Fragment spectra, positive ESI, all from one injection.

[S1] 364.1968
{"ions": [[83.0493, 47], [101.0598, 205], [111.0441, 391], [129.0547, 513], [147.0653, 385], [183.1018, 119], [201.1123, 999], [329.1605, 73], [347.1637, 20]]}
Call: [M+NH4]+ of C16H26O8; a weak lead is 6-[4-(5-carboxypentanoyloxy)butoxy]-6-oxohexanoic acid, O=C(O)CCCCC(=O)OCCCCOC(=O)CCCCC(=O)O or something close to it. Likely class: Carboxylic acids and derivatives. RT = 546 s.
Peak assignments: m/z 83.0493 C5H7O+; m/z 101.0598 C5H9O2+; m/z 111.0441 C6H7O2+; m/z 129.0547 C6H9O3+; m/z 147.0653 C6H11O4+; m/z 183.1018 C10H15O3+; m/z 201.1123 C10H17O4+; m/z 329.1605 C16H25O7+ (loss of H2O + NH3)
Structure candidates for C16H26O8 [M+NH4]+, most likely first: 6-[4-(5-carboxypentanoyloxy)butoxy]-6-oxohexanoic acid, O=C(O)CCCCC(=O)OCCCCOC(=O)CCCCC(=O)O 0.41; 6-[3-(5-carboxypentanoyloxy)butoxy]-6-oxohexanoic acid, CC(CCOC(=O)CCCCC(=O)O)OC(=O)CCCCC(=O)O 0.15; something else 0.44

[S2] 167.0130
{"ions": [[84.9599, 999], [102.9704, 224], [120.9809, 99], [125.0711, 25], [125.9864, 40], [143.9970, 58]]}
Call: Likely inorganic or metal-containing ion. RT = 549 s

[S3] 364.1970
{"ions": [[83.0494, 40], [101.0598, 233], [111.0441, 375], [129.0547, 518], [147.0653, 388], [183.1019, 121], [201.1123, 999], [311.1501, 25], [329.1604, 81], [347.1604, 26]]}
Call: [M+NH4]+ of C16H26O8; a weak lead is 6-[4-(5-carboxypentanoyloxy)butoxy]-6-oxohexanoic acid, O=C(O)CCCCC(=O)OCCCCOC(=O)CCCCC(=O)O or something close to it. Likely class: Carboxylic acids and derivatives. RT = 558 s.
Peak assignments: m/z 101.0598 C5H9O2+; m/z 111.0441 C6H7O2+; m/z 129.0547 C6H9O3+; m/z 147.0653 C6H11O4+; m/z 183.1019 C10H15O3+; m/z 201.1123 C10H17O4+; m/z 329.1604 C16H25O7+ (loss of H2O + NH3)
Structure candidates for C16H26O8 [M+NH4]+, most likely first: 6-[4-(5-carboxypentanoyloxy)butoxy]-6-oxohexanoic acid, O=C(O)CCCCC(=O)OCCCCOC(=O)CCCCC(=O)O 0.41; 6-[3-(5-carboxypentanoyloxy)butoxy]-6-oxohexanoic acid, CC(CCOC(=O)CCCCC(=O)O)OC(=O)CCCCC(=O)O 0.15; something else 0.44

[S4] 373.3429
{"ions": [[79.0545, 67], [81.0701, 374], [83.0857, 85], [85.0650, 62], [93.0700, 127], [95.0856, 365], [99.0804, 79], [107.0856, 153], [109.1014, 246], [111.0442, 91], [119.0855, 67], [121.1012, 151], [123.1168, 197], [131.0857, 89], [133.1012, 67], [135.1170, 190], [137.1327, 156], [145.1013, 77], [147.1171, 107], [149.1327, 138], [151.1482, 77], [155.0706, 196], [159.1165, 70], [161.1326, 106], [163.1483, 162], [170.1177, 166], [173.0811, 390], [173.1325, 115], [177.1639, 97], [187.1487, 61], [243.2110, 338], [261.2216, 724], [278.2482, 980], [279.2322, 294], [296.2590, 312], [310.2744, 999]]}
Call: Tentative composition C21H45N2O3+. Another ion of the same compound would help confirm this. RT = 563 s.
Peak assignments: m/z 79.0545 C6H7+; m/z 81.0701 C6H9+; m/z 83.0857 C6H11+; m/z 85.0650 C5H9O+; m/z 93.0700 C7H9+; m/z 95.0856 C7H11+; m/z 99.0804 C6H11O+; m/z 107.0856 C8H11+; m/z 109.1014 C8H13+; m/z 111.0442 C6H7O2+; m/z 119.0855 C9H11+; m/z 121.1012 C9H13+; m/z 123.1168 C9H15+; m/z 131.0857 C10H11+; m/z 133.1012 C10H13+; m/z 135.1170 C10H15+; m/z 137.1327 C10H17+; m/z 145.1013 C11H13+; m/z 147.1171 C11H15+; m/z 149.1327 C11H17+; m/z 151.1482 C11H19+; m/z 155.0706 C8H11O3+; m/z 159.1165 C12H15+; m/z 161.1326 C12H17+; m/z 163.1483 C12H19+; m/z 170.1177 C9H16NO2+; m/z 173.1325 C13H17+; m/z 177.1639 C13H21+; m/z 187.1487 C14H19+; m/z 278.2482 C18H32NO+ (loss of C3H13NO2); m/z 296.2590 C18H34NO2+ (loss of C3H11NO); m/z 310.2744 C19H36NO2+ (loss of C2H9NO)

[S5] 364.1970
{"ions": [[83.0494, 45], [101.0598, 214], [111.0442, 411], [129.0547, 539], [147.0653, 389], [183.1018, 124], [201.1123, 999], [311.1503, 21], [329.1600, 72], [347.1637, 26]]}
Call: [M+NH4]+ of C16H26O8; a weak lead is 6-[4-(5-carboxypentanoyloxy)butoxy]-6-oxohexanoic acid, O=C(O)CCCCC(=O)OCCCCOC(=O)CCCCC(=O)O or something close to it. Likely class: Carboxylic acids and derivatives. RT = 567 s.
Peak assignments: m/z 83.0494 C5H7O+; m/z 101.0598 C5H9O2+; m/z 111.0442 C6H7O2+; m/z 129.0547 C6H9O3+; m/z 147.0653 C6H11O4+; m/z 183.1018 C10H15O3+; m/z 201.1123 C10H17O4+; m/z 329.1600 C16H25O7+ (loss of H2O + NH3)
Structure candidates for C16H26O8 [M+NH4]+, most likely first: 6-[4-(5-carboxypentanoyloxy)butoxy]-6-oxohexanoic acid, O=C(O)CCCCC(=O)OCCCCOC(=O)CCCCC(=O)O 0.41; 6-[3-(5-carboxypentanoyloxy)butoxy]-6-oxohexanoic acid, CC(CCOC(=O)CCCCC(=O)O)OC(=O)CCCCC(=O)O 0.15; something else 0.44

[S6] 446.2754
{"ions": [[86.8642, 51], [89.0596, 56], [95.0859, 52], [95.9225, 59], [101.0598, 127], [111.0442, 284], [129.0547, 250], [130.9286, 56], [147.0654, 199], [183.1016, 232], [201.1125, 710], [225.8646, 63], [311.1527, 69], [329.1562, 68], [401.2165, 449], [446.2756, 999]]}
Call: Tentative composition C22H40NO8+. RT = 568 s.
Peak assignments: m/z 89.0596 C4H9O2+; m/z 95.0859 C7H11+; m/z 101.0598 C5H9O2+; m/z 111.0442 C6H7O2+; m/z 129.0547 C6H9O3+; m/z 147.0654 C6H11O4+; m/z 183.1016 C10H15O3+; m/z 201.1125 C10H17O4+; m/z 401.2165 C20H33O8+ (loss of C2H7N); m/z 446.2756 precursor

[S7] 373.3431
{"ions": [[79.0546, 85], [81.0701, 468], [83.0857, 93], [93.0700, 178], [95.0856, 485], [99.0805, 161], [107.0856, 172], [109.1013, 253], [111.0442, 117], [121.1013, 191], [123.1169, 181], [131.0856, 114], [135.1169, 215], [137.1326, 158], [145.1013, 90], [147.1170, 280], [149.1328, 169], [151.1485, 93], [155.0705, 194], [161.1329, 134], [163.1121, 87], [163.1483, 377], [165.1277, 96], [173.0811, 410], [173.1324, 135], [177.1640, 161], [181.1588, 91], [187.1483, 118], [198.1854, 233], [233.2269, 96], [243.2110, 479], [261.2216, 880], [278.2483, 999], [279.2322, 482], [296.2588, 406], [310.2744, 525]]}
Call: Low-mass fragments fit 173.1324 C13H17+, 173.0811 C8H13O4+, 165.1277 C11H17O+, 163.1483 C12H19+, 163.1121 C11H15O+, 161.1329 C12H17+, 155.0705 C8H11O3+, 151.1485 C11H19+, 149.1328 C11H17+, 147.1170 C11H15+, 145.1013 C11H13+, 137.1326 C10H17+, 135.1169 C10H15+, 131.0856 C10H11+, 123.1169 C9H15+, 121.1013 C9H13+, 111.0442 C6H7O2+, 109.1013 C8H13+, 107.0856 C8H11+, 99.0805 C6H11O+, 95.0856 C7H11+, 93.0700 C7H9+, 83.0857 C6H11+, 81.0701 C6H9+, 79.0546 C6H7+. Candidate ion formulas, none certain: C21H45N2O3+, score 0.14. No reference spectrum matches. RT = 569 s

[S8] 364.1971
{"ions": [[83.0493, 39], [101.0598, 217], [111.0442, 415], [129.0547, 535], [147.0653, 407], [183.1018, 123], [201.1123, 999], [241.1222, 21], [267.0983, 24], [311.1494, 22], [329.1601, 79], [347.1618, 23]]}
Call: [M+NH4]+ of C16H26O8; a weak lead is 6-[4-(5-carboxypentanoyloxy)butoxy]-6-oxohexanoic acid, O=C(O)CCCCC(=O)OCCCCOC(=O)CCCCC(=O)O or something close to it. Likely class: Carboxylic acids and derivatives. RT = 573 s.
Peak assignments: m/z 101.0598 C5H9O2+; m/z 111.0442 C6H7O2+; m/z 129.0547 C6H9O3+; m/z 147.0653 C6H11O4+; m/z 183.1018 C10H15O3+; m/z 201.1123 C10H17O4+; m/z 329.1601 C16H25O7+ (loss of H2O + NH3)
Structure candidates for C16H26O8 [M+NH4]+, most likely first: 6-[4-(5-carboxypentanoyloxy)butoxy]-6-oxohexanoic acid, O=C(O)CCCCC(=O)OCCCCOC(=O)CCCCC(=O)O 0.41; 6-[3-(5-carboxypentanoyloxy)butoxy]-6-oxohexanoic acid, CC(CCOC(=O)CCCCC(=O)O)OC(=O)CCCCC(=O)O 0.15; something else 0.44

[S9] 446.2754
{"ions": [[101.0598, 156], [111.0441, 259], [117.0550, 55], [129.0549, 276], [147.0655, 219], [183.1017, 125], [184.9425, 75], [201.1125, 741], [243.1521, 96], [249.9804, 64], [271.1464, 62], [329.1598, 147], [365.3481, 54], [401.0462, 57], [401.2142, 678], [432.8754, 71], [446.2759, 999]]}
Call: Tentative composition C22H40NO8+. May be an in-source fragment. RT = 574 s.
Peak assignments: m/z 101.0598 C5H9O2+; m/z 111.0441 C6H7O2+; m/z 117.0550 C5H9O3+; m/z 129.0549 C6H9O3+; m/z 147.0655 C6H11O4+; m/z 183.1017 C10H15O3+; m/z 201.1125 C10H17O4+; m/z 329.1598 C16H25O7+; m/z 446.2759 precursor

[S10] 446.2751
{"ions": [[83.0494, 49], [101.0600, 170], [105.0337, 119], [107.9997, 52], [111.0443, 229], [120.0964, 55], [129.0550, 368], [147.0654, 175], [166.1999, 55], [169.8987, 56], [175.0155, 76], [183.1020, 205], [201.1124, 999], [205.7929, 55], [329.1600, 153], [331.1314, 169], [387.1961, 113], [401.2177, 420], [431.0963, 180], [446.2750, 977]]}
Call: Tentative composition C22H40NO8+. May be an in-source fragment. RT = 580 s.
Peak assignments: m/z 83.0494 C5H7O+; m/z 101.0600 C5H9O2+; m/z 105.0337 C7H5O+; m/z 111.0443 C6H7O2+; m/z 129.0550 C6H9O3+; m/z 147.0654 C6H11O4+; m/z 183.1020 C10H15O3+; m/z 201.1124 C10H17O4+; m/z 329.1600 C16H25O7+; m/z 401.2177 C20H33O8+ (loss of C2H7N); m/z 446.2750 precursor

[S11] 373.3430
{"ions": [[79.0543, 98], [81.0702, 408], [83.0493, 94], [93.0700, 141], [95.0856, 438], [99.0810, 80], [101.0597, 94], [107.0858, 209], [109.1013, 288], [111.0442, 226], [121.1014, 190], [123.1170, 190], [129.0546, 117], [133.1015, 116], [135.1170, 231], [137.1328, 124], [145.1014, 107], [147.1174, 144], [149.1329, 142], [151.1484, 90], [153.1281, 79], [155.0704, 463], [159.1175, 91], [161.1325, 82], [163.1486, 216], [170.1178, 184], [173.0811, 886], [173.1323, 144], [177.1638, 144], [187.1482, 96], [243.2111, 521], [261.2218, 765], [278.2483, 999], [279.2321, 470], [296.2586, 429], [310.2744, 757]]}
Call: Low-mass fragments fit 173.1323 C13H17+, 173.0811 C8H13O4+, 170.1178 C9H16NO2+, 163.1486 C12H19+, 161.1325 C12H17+, 159.1175 C12H15+, 155.0704 C8H11O3+, 151.1484 C11H19+, 149.1329 C11H17+, 147.1174 C11H15+, 145.1014 C11H13+, 137.1328 C10H17+, 135.1170 C10H15+, 133.1015 C10H13+, 129.0546 C6H9O3+, 123.1170 C9H15+, 121.1014 C9H13+, 111.0442 C6H7O2+, 109.1013 C8H13+, 107.0858 C8H11+, 101.0597 C5H9O2+, 99.0810 C6H11O+, 95.0856 C7H11+, 93.0700 C7H9+, 83.0493 C5H7O+, 81.0702 C6H9+, 79.0543 C6H7+. Formula: undetermined. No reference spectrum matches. RT = 581 s

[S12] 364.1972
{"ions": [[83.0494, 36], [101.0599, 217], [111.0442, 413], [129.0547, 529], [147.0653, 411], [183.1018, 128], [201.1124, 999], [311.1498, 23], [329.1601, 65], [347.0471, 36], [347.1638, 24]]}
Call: [M+NH4]+ of C16H26O8; a weak lead is 6-[4-(5-carboxypentanoyloxy)butoxy]-6-oxohexanoic acid, O=C(O)CCCCC(=O)OCCCCOC(=O)CCCCC(=O)O or something close to it. RT = 588 s.
Peak assignments: m/z 101.0599 C5H9O2+; m/z 111.0442 C6H7O2+; m/z 129.0547 C6H9O3+; m/z 147.0653 C6H11O4+; m/z 183.1018 C10H15O3+; m/z 201.1124 C10H17O4+; m/z 329.1601 C16H25O7+ (loss of H2O + NH3)
Structure candidates for C16H26O8 [M+NH4]+, most likely first: 6-[4-(5-carboxypentanoyloxy)butoxy]-6-oxohexanoic acid, O=C(O)CCCCC(=O)OCCCCOC(=O)CCCCC(=O)O 0.41; 6-[3-(5-carboxypentanoyloxy)butoxy]-6-oxohexanoic acid, CC(CCOC(=O)CCCCC(=O)O)OC(=O)CCCCC(=O)O 0.15; something else 0.44

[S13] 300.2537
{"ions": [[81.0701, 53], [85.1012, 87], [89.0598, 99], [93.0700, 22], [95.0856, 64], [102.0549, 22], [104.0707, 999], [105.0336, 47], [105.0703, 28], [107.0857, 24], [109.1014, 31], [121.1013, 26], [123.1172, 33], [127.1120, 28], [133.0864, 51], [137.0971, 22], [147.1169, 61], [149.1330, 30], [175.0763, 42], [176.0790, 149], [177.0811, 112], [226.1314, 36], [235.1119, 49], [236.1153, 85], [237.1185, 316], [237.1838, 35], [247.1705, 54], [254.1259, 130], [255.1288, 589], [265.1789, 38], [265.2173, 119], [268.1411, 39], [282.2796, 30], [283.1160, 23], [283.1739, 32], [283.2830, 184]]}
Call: Tentative composition C17H34NO3+. RT = 591 s

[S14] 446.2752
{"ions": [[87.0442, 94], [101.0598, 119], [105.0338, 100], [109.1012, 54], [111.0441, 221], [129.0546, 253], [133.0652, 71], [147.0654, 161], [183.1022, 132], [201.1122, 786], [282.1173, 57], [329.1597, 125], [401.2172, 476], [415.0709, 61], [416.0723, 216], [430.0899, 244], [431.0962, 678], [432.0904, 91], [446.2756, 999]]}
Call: Tentative composition C22H40NO8+. RT = 593 s.
Peak assignments: m/z 87.0442 C4H7O2+; m/z 101.0598 C5H9O2+; m/z 105.0338 C7H5O+; m/z 109.1012 C8H13+; m/z 111.0441 C6H7O2+; m/z 129.0546 C6H9O3+; m/z 133.0652 C9H9O+; m/z 147.0654 C6H11O4+; m/z 183.1022 C10H15O3+; m/z 201.1122 C10H17O4+; m/z 329.1597 C16H25O7+; m/z 401.2172 C20H33O8+ (loss of C2H7N); m/z 446.2756 precursor

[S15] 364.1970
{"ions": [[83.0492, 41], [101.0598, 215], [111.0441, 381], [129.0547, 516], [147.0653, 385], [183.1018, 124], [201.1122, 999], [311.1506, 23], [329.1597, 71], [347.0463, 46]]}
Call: [M+NH4]+ of C16H26O8; a weak lead is 6-[4-(5-carboxypentanoyloxy)butoxy]-6-oxohexanoic acid, O=C(O)CCCCC(=O)OCCCCOC(=O)CCCCC(=O)O or something close to it. Likely class: Carboxylic acids and derivatives. RT = 596 s.
Peak assignments: m/z 83.0492 C5H7O+; m/z 101.0598 C5H9O2+; m/z 111.0441 C6H7O2+; m/z 129.0547 C6H9O3+; m/z 147.0653 C6H11O4+; m/z 183.1018 C10H15O3+; m/z 201.1122 C10H17O4+; m/z 329.1597 C16H25O7+ (loss of H2O + NH3)
Structure candidates for C16H26O8 [M+NH4]+, most likely first: 6-[4-(5-carboxypentanoyloxy)butoxy]-6-oxohexanoic acid, O=C(O)CCCCC(=O)OCCCCOC(=O)CCCCC(=O)O 0.41; 6-[3-(5-carboxypentanoyloxy)butoxy]-6-oxohexanoic acid, CC(CCOC(=O)CCCCC(=O)O)OC(=O)CCCCC(=O)O 0.15; something else 0.44

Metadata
Source given for the study: environmental samples
Instrument: Q Exactive
Study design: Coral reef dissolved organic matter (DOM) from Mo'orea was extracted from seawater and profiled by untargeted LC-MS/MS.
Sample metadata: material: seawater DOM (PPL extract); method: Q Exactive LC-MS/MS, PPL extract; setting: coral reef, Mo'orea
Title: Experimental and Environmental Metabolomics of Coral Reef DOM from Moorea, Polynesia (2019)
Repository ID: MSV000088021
